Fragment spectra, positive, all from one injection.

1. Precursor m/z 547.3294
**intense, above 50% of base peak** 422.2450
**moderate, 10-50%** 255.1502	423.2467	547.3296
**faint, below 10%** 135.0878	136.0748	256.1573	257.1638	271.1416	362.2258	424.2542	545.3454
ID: Likely formula C32H42N4O4 ([M+H]+, ion C32H43N4O4+). Class: Tetrapyrroles and derivatives. RT 6.9 min.
Annotated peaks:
- 547.3296: C32H43N4O4+ (precursor)
- 362.2258: C23H28N3O+
- 271.1416: C11H19N4O4+
- 257.1638: C16H21N2O+
- 255.1502: C16H19N2O+
- 136.0748: C8H10NO+

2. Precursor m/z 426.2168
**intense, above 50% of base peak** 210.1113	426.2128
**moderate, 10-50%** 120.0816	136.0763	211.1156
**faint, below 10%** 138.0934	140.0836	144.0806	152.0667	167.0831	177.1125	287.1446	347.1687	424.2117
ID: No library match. No formula scored well. By mass alone: 144.0806 C10H10N+, 120.0816 C8H10N+. RT 4.5 min.

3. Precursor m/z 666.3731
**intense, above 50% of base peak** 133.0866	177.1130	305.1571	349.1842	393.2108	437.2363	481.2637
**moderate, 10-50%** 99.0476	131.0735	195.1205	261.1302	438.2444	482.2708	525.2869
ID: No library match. No formula scored well. RT 5.0 min.

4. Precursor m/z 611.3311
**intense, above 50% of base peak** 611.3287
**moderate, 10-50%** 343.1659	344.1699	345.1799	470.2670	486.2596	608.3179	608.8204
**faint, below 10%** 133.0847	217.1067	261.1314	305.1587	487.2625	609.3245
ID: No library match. No formula scored well. RT 4.8 min.

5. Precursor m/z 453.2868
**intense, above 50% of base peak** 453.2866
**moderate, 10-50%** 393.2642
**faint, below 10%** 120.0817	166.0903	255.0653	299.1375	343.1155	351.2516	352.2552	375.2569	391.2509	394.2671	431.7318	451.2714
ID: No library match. No formula scored well. By mass alone: 120.0817 C8H10N+. RT 6.5 min.

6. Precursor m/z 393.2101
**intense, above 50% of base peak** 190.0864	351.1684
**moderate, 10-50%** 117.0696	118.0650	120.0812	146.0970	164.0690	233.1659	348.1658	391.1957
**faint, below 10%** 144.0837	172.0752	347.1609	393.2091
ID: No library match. Tentative formulas, best first: C19H29N4O5+ (score 0.15, explains 85%). By mass alone: 146.0970 C10H12N+, 120.0812 C8H10N+, 118.0650 C8H8N+, 117.0696 C9H9+. RT 4.4 min.

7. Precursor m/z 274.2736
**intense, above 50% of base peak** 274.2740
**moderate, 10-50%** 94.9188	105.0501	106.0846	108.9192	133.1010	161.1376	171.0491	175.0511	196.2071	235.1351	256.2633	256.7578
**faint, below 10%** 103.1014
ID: The ion is C16H36NO2+. RT 7.0 min.

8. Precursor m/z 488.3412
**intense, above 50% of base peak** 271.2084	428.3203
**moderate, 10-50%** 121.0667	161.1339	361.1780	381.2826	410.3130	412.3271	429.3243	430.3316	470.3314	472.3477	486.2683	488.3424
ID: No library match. No formula scored well. Neutral losses: H2O to 470.3314, C2H4O2 to 428.3203. RT 6.4 min.

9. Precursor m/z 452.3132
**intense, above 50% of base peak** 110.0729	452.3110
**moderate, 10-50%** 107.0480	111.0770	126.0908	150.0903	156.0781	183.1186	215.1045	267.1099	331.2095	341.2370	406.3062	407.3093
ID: Likely formula C24H41N3O5 ([M+H]+, ion C24H42N3O5+). Class: Carboxylic acids and derivatives. This scan alone may not settle the call. RT 5.8 min.
Chance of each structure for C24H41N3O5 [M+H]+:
- O=C(O)CCCCCCCCCCCCCCCCC(=O)NC(Cc1cnc[nH]1)C(=O)O (in silico): 0.10
- O=C(CCCCCCCC1OC1CCCCCCCCO)NC(Cc1cnc[nH]1)C(=O)O (in silico): 0.03
- something else: 0.87
Annotated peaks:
- 452.3110: C24H42N3O5+ (precursor)
- 406.3062: C23H40N3O3+
- 150.0903: C9H12NO+
- 126.0908: C7H12NO+

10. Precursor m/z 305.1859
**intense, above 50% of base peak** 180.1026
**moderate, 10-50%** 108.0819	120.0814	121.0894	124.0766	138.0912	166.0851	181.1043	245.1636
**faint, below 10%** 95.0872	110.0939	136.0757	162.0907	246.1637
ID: Likely formula C17H24N2O3 ([M+H]+, ion C17H25N2O3+). This scan alone may not settle the call. RT 4.7 min.
Annotated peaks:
- 245.1636: C15H21N2O+
- 180.1026: C10H14NO2+
- 166.0851: C9H12NO2+
- 162.0907: C10H12NO+
- 138.0912: C8H12NO+
- 136.0757: C8H10NO+
- 124.0766: C7H10NO+
- 120.0814: C8H10N+
- 108.0819: C7H10N+

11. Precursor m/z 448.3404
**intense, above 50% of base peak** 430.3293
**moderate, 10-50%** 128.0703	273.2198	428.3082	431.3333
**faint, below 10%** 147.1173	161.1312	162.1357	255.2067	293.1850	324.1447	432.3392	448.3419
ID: The ion is C27H46NO4+. Class: Steroids and steroid derivatives. This scan alone may not settle the call. RT 5.5 min.
Annotated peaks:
- 448.3419: C27H46NO4+ (precursor)
- 430.3293: C27H44NO3+
- 273.2198: C19H29O+
- 161.1312: C12H17+
- 147.1173: C11H15+
- 128.0703: C6H10NO2+

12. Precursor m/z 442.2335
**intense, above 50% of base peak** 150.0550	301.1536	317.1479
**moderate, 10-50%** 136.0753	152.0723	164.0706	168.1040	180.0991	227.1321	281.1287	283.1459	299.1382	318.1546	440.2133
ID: Tentative composition C24H32N3O5+. This scan alone may not settle the call. RT 4.7 min.
Annotated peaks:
- 317.1479: C17H21N2O4+
- 301.1536: C17H21N2O3+
- 299.1382: C17H19N2O3+
- 281.1287: C17H17N2O2+
- 164.0706: C9H10NO2+
- 150.0550: C8H8NO2+
- 136.0753: C8H10NO+

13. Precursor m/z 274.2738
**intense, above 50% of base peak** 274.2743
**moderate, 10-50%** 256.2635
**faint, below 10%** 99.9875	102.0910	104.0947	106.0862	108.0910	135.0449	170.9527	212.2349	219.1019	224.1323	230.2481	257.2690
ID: Likely formula C16H35NO2 ([M+H]+, ion C16H36NO2+). RT 7.0 min.
Chance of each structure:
- Lauryldiethanolamine, CCCCCCCCCCCCN(CCO)CCO as [M+H]+: 0.11
- Palmitic acid, CCCCCCCCCCCCCCCC(=O)O as [M+NH4]+: 0.10
- something else: 0.79
Annotated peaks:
- 274.2743: C16H36NO2+ (precursor)
- 256.2635: C16H34NO+
- 230.2481: C14H32NO+
- 106.0862: C4H12NO2+
- 102.0910: C5H12NO+

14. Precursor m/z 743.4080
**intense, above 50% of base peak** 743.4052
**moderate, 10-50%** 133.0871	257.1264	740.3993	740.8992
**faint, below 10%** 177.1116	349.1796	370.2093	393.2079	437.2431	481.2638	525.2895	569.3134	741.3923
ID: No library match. No formula scored well. RT 5.1 min.

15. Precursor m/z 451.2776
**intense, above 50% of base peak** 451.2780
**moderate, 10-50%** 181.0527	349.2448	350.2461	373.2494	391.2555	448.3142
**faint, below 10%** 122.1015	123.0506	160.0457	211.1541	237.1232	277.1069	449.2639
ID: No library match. No formula scored well. Neutral losses: C2H4O2 to 391.2555. RT 6.3 min.

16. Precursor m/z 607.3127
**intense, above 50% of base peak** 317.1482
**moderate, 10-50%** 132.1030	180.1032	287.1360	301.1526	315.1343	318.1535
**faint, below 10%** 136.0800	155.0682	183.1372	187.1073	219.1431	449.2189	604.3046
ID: Likely formula C33H42N4O7 ([M+H]+, ion C33H43N4O7+). Class: Tetrapyrroles and derivatives. This scan alone may not settle the call. RT 5.7 min.
Annotated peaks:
- 315.1343: C17H19N2O4+
- 287.1360: C11H19N4O5+
- 187.1073: C8H15N2O3+
- 183.1372: C11H19O2+
- 180.1032: C10H14NO2+
- 132.1030: C6H14NO2+

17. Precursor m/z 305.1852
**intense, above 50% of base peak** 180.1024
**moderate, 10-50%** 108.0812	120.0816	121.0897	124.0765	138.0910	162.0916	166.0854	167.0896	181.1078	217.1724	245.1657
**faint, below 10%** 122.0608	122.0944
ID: Tentative composition C17H25N2O3+. RT 4.6 min.
Annotated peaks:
- 245.1657: C15H21N2O+
- 180.1024: C10H14NO2+
- 166.0854: C9H12NO2+
- 162.0916: C10H12NO+
- 138.0910: C8H12NO+
- 124.0765: C7H10NO+
- 122.0608: C7H8NO+
- 120.0816: C8H10N+
- 108.0812: C7H10N+

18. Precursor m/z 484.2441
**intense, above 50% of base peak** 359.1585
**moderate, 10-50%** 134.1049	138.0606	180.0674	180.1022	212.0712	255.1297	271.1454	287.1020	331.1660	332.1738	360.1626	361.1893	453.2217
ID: The ion is C26H34N3O6+. Class: Tetrapyrroles and derivatives. This scan alone may not settle the call. RT 5.7 min.
Annotated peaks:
- 361.1893: C23H25N2O2+
- 359.1585: C19H23N2O5+
- 332.1738: C21H22N3O+
- 331.1660: C18H23N2O4+
- 287.1020: C15H15N2O4+
- 271.1454: C16H19N2O2+
- 212.0712: C13H10NO2+
- 180.1022: C10H14NO2+

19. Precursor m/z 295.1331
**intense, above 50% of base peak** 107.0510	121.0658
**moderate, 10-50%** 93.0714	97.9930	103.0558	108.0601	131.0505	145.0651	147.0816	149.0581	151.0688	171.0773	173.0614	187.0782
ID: Tentative composition C19H19O3+. This scan alone may not settle the call. Some main peaks are unassigned, so the spectrum may be mixed. RT 6.8 min.

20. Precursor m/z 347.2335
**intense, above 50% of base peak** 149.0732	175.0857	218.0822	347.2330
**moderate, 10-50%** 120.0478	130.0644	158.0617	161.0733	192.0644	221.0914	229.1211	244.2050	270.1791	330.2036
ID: Likely formula C20H30N2O3 ([M+H]+, ion C20H31N2O3+). This scan alone may not settle the call. RT 7.1 min.
Annotated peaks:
- 347.2330: C20H31N2O3+ (precursor)
- 330.2036: C20H28NO3+
- 244.2050: C17H26N+
- 229.1211: C15H17O2+
- 221.0914: C11H13N2O3+
- 218.0822: C12H12NO3+
- 192.0644: C10H10NO3+
- 175.0857: C10H11N2O+
- 130.0644: C9H8N+

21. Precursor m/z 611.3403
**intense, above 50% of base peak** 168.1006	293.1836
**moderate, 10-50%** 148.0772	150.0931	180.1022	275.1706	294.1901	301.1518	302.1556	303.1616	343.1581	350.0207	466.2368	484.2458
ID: Likely formula C33H46N4O7 ([M+H]+, ion C33H47N4O7+). Class: Tetrapyrroles and derivatives. This scan alone may not settle the call. RT 6.6 min.
Annotated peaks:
- 301.1518: C12H21N4O5+
- 294.1901: C13H28NO6+
- 275.1706: C11H23N4O4+
- 180.1022: C10H14NO2+

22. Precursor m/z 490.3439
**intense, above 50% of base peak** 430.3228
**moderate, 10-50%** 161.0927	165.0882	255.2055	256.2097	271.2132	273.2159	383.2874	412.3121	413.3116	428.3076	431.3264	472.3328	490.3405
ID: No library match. No formula scored well. Neutral losses: H2O to 472.3328, C2H4O2 to 430.3228. RT 6.7 min.

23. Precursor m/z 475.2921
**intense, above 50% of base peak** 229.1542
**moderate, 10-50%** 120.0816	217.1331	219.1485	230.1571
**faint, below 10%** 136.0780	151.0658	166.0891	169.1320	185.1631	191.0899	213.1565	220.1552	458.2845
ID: Tentative composition C25H39N4O5+. This scan alone may not settle the call. RT 4.6 min.
Annotated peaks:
- 229.1542: C11H21N2O3+
- 220.1552: C10H22NO4+
- 219.1485: C13H19N2O+
- 217.1331: C13H17N2O+
- 120.0816: C8H10N+

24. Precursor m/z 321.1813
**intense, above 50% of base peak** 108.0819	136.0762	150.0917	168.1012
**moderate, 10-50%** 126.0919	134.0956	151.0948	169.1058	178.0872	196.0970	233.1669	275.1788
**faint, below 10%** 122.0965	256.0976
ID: Likely formula C17H24N2O4 ([M+H]+, ion C17H25N2O4+). RT 5.1 min.
Annotated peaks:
- 233.1669: C14H21N2O+
- 196.0970: C10H14NO3+
- 178.0872: C10H12NO2+
- 168.1012: C9H14NO2+
- 150.0917: C9H12NO+
- 136.0762: C8H10NO+
- 134.0956: C9H12N+
- 126.0919: C7H12NO+
- 122.0965: C8H12N+
- 108.0819: C7H10N+

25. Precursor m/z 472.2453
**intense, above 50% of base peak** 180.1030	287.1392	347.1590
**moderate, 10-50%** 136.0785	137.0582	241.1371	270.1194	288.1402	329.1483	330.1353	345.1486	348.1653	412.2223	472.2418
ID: Likely formula C25H33N3O6 ([M+H]+, ion C25H34N3O6+). This scan alone may not settle the call. RT 5.8 min.
Annotated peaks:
- 472.2418: C25H34N3O6+ (precursor)
- 412.2223: C23H30N3O4+
- 347.1590: C18H23N2O5+
- 345.1486: C23H21O3+
- 330.1353: C18H20NO5+
- 329.1483: C18H21N2O4+
- 287.1392: C16H19N2O3+
- 180.1030: C10H14NO2+

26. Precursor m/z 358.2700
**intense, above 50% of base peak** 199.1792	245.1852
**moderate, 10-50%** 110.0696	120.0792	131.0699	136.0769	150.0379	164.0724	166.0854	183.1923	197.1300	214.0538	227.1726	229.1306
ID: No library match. No formula scored well. By mass alone: 136.0769 C8H10NO+. RT 4.3 min.

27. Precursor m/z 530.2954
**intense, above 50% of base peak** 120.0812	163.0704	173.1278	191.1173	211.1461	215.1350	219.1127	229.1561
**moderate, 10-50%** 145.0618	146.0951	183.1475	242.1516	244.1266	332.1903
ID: Tentative composition C27H40N5O6+. This spectrum alone may not be enough to confirm it. RT 4.4 min.
Annotated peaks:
- 332.1903: C13H26N5O5+
- 244.1266: C5H18N5O6+
- 229.1561: C11H21N2O3+
- 219.1127: C12H15N2O2+
- 191.1173: C11H15N2O+
- 173.1278: C8H17N2O2+
- 163.0704: C5H11N2O4+
- 146.0951: C10H12N+
- 145.0618: C5H9N2O3+
- 120.0812: C8H10N+

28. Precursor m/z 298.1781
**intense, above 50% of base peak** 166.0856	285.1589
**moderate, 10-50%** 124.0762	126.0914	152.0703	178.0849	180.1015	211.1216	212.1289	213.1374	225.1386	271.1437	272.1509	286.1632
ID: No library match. No formula scored well. RT 5.4 min.

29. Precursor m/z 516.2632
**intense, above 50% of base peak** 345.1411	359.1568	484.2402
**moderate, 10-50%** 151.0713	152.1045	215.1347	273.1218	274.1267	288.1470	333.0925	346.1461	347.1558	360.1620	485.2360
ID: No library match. No formula scored well. Neutral losses: CH4O to 484.2402. RT 6.7 min.

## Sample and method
Sample origin: Homo sapiens
Acquired on: maXis
Study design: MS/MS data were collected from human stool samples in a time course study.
Material: stool
Method: maXis instrument, MS/MS
Title: Human Stool Study from Human Stool
